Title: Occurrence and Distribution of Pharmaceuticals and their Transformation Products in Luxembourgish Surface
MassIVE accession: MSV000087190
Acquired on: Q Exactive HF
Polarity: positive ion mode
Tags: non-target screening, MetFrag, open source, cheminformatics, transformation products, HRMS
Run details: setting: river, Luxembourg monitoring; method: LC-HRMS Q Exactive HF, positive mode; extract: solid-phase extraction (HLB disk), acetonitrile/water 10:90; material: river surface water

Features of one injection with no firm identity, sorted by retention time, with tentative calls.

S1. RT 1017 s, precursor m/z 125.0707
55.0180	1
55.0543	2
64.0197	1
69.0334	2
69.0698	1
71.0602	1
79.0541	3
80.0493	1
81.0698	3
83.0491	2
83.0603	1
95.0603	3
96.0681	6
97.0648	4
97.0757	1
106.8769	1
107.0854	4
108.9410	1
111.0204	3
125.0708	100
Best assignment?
Likely formula C6H8N2O ([M+H]+, ion C6H9N2O+).
Assigned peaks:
- 55.0180 C3H3O+
- 55.0543 C4H7+
- 69.0334 C4H5O+
- 69.0698 C5H9+
- 71.0602 C3H7N2+
- 80.0493 C5H6N+
- 83.0491 C5H7O+
- 83.0603 C4H7N2+
- 95.0603 C5H7N2+
- 97.0757 C5H9N2+
- 125.0708 C6H9N2O+ precursor
Structure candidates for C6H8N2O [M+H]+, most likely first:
- Cn1cnc(CC=O)c1 (23%)
- 2-(3-methylimidazol-4-yl)acetaldehyde, Cn1cncc1CC=O (7%)
- none of these (70%)

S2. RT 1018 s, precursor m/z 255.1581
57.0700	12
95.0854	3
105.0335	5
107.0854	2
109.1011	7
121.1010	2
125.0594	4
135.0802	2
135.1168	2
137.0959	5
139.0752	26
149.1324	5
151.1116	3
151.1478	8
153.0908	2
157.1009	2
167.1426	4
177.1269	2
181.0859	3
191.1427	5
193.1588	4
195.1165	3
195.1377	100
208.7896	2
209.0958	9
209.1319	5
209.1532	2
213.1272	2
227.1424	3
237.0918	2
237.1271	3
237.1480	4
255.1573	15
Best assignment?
Likely formula C14H22O4 ([M+H]+, ion C14H23O4+).
Assigned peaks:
- 57.0700 C4H9+
- 105.0335 C7H5O+
- 109.1011 C8H13+
- 137.0959 C9H13O+
- 139.0752 C8H11O2+
- 149.1324 C11H17+
- 151.1478 C11H19+
- 191.1427 C13H19O+
- 193.1588 C13H21O+
- 195.1377 C12H19O2+
- 255.1573 C14H23O4+ precursor

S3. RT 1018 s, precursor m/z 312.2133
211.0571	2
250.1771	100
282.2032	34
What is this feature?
Tentative composition C15H31NNaO4+.
Assigned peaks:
- 250.1771 C13H25NNaO2+
- 282.2032 C14H29NNaO3+
Structure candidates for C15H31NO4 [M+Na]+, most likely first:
- N-Nonyldeoxynojirimycin, CCCCCCCCCN1CC(O)C(O)C(O)C1CO (14%)
- none of these (86%)

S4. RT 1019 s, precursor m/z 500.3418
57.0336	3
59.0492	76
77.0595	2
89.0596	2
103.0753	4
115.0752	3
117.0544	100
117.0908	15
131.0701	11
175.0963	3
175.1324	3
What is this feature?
Likely formula C23H46O10 ([M+NH4]+, ion C23H50NO10+).
Assigned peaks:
- 59.0492 C3H7O+
- 103.0753 C5H11O2+
- 117.0544 C5H9O3+
- 117.0908 C6H13O2+
- 131.0701 C6H11O3+
Structure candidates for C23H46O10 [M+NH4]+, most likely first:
- CC(O)COC(C)COC(C)COC(C)COC(C)COC(C)COC(C)COCC(=O)O (in silico) (14%)
- CC(CO)OCC(C)OCC(C)OCC(C)OCC(C)OCC(C)OCC(C)OCC(=O)O (in silico) (4%)
- none of these (82%)

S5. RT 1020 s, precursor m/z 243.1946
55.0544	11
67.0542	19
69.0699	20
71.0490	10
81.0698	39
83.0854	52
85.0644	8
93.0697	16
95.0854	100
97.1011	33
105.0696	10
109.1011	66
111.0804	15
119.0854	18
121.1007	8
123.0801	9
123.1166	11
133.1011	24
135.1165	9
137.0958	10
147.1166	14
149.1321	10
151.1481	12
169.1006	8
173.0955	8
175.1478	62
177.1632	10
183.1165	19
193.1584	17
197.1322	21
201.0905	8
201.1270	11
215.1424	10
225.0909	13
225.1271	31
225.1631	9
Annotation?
Tentative composition C14H27O3+.
Assigned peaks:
- 55.0544 C4H7+
- 67.0542 C5H7+
- 69.0699 C5H9+
- 71.0490 C4H7O+
- 81.0698 C6H9+
- 83.0854 C6H11+
- 85.0644 C5H9O+
- 93.0697 C7H9+
- 95.0854 C7H11+
- 97.1011 C7H13+
- 105.0696 C8H9+
- 109.1011 C8H13+
- 111.0804 C7H11O+
- 119.0854 C9H11+
- 121.1007 C9H13+
- 123.0801 C8H11O+
- 123.1166 C9H15+
- 133.1011 C10H13+
- 147.1166 C11H15+
- 149.1321 C11H17+
- 151.1481 C11H19+
- 175.1478 C13H19+
- 177.1632 C13H21+
- 193.1584 C13H21O+

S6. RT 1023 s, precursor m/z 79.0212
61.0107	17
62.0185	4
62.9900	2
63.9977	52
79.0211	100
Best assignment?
C2H6OS, seen as [M+H]+; assigned to Dimethyl sulfoxide, C[S+](C)[O-].
Assigned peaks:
- 61.0107 C2H5S+
- 79.0211 C2H7OS+ precursor
Structure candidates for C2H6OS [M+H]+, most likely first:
- Dimethyl sulfoxide, C[S+](C)[O-] (90%)
- none of these (10%)

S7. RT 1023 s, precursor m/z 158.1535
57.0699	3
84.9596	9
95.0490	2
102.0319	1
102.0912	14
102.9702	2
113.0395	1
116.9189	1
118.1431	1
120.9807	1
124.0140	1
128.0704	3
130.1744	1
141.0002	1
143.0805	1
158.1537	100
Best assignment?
Composition C9H20NO+; not identified further. This scan alone may not settle the call.

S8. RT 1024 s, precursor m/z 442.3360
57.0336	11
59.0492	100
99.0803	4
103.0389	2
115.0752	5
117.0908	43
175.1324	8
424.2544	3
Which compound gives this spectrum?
Likely PPG (7), CC(O)COC(C)COC(C)COC(C)COC(C)COC(C)COC(C)CO (C21H44O8, [M+NH4]+).
Assigned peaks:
- 57.0336 C3H5O+
- 59.0492 C3H7O+
- 99.0803 C6H11O+
- 115.0752 C6H11O2+
- 117.0908 C6H13O2+
- 175.1324 C9H19O3+
Structure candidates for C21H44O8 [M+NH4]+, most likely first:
- PPG (7), CC(O)COC(C)COC(C)COC(C)COC(C)COC(C)COC(C)CO (85%)
- CC(O)COCC(C)OCC(C)OCC(C)OCC(C)OCC(C)OCC(C)O (3%)
- none of these (12%)

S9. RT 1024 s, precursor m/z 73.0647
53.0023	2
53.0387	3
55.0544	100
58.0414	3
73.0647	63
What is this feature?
Likely formula C4H8O ([M+H]+, ion C4H9O+). Likely class: Organooxygen compounds.
Assigned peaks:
- 55.0544 C4H7+
- 73.0647 C4H9O+ precursor
Structure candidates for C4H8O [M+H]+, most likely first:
- Butanone, CCC(C)=O (47%)
- 2-methylpropanal, CC(C)C=O (11%)
- none of these (42%)

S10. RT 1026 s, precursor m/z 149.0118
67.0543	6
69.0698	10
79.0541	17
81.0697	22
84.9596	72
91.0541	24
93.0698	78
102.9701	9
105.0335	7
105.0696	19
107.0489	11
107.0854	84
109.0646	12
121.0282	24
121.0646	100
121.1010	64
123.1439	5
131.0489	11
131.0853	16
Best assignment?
No annotation.

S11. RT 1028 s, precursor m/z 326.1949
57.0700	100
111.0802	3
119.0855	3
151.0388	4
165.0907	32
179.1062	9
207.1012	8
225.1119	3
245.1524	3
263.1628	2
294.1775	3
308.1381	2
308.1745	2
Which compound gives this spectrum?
Likely formula C17H24O5 ([M+NH4]+, ion C17H28NO5+).
Assigned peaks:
- 57.0700 C4H9+
- 165.0907 C10H13O2+
- 179.1062 C11H15O2+
- 207.1012 C12H15O3+

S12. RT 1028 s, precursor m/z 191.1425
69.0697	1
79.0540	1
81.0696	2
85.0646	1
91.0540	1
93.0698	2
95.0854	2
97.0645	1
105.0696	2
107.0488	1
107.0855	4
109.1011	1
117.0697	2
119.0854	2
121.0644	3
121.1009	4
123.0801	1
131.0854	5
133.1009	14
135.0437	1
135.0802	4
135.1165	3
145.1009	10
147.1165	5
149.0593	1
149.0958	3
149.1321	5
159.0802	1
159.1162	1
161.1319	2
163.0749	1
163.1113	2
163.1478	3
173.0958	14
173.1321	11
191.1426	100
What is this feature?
Composition C13H19O+; not identified further.
Assigned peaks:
- 69.0697 C5H9+
- 79.0540 C6H7+
- 81.0696 C6H9+
- 91.0540 C7H7+
- 93.0698 C7H9+
- 95.0854 C7H11+
- 97.0645 C6H9O+
- 105.0696 C8H9+
- 107.0488 C7H7O+
- 107.0855 C8H11+
- 109.1011 C8H13+
- 117.0697 C9H9+
- 119.0854 C9H11+
- 121.0644 C8H9O+
- 121.1009 C9H13+
- 123.0801 C8H11O+
- 131.0854 C10H11+
- 133.1009 C10H13+
- 135.0802 C9H11O+
- 135.1165 C10H15+
- 145.1009 C11H13+
- 147.1165 C11H15+
- 149.0958 C10H13O+
- 149.1321 C11H17+
- 159.1162 C12H15+
- 161.1319 C12H17+
- 163.1113 C11H15O+
- 163.1478 C12H19+
- 173.1321 C13H17+
- 191.1426 C13H19O+ precursor

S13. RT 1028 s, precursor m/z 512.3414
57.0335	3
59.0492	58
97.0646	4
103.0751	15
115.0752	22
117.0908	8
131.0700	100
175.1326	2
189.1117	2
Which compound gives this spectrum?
Tentative composition C24H50NO10+.
Assigned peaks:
- 59.0492 C3H7O+
- 97.0646 C6H9O+
- 103.0751 C5H11O2+
- 115.0752 C6H11O2+
- 117.0908 C6H13O2+
- 131.0700 C6H11O3+

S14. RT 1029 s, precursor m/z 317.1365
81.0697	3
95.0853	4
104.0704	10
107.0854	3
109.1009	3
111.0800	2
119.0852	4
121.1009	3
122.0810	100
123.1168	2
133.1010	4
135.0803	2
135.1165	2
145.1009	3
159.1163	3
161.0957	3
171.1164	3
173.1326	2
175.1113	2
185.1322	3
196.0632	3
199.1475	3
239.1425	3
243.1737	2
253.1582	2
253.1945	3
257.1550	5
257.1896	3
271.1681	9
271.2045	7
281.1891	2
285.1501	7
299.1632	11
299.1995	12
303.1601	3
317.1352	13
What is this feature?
Tentative composition C18H21O5+. The call may need more than this one scan. Some main peaks are unassigned, so the spectrum may be mixed.

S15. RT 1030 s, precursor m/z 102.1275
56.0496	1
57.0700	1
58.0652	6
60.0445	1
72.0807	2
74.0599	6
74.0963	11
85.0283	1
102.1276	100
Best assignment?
Tentatively Triethylamine, CCN(CC)CC (C6H15N, [M+H]+).
Assigned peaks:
- 57.0700 C4H9+
- 58.0652 C3H8N+
- 72.0807 C4H10N+
- 74.0963 C4H12N+
- 102.1276 C6H16N+ precursor
Structure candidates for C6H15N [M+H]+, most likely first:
- Triethylamine, CCN(CC)CC (56%)
- none of these (44%)

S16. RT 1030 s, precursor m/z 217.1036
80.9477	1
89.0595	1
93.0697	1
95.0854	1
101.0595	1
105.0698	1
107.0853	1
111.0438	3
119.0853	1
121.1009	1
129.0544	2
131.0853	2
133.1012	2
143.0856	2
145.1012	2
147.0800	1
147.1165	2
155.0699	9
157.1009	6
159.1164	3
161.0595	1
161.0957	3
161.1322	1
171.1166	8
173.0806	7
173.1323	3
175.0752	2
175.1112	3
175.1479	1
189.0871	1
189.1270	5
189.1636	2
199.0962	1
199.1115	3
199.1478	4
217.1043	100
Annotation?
By mass alone: 171.1166 C13H15+, 159.1164 C12H15+, 157.1009 C12H13+, 145.1012 C11H13+, 143.0856 C11H11+, 133.1012 C10H13+, 131.0853 C10H11+, 119.0853 C9H11+, 107.0853 C8H11+, 105.0698 C8H9+, 93.0697 C7H9+, 89.0595 C4H9O2+.
